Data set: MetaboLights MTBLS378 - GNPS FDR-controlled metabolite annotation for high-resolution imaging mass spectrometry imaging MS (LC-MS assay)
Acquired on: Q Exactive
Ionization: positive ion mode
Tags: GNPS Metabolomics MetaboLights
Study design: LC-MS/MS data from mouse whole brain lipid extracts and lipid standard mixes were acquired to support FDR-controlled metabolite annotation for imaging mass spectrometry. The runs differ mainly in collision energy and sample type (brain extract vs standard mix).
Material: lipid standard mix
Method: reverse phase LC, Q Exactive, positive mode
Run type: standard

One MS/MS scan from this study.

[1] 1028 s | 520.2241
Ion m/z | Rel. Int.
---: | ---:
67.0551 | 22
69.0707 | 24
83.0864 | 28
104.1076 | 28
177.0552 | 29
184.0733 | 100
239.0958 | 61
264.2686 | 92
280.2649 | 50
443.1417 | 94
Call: Fragments with one fitting formula: 104.1076 C5H14NO+, 83.0864 C6H11+, 69.0707 C5H9+, 67.0551 C5H7+. Commonly read as 104.1076 (choline), though other structures fit.
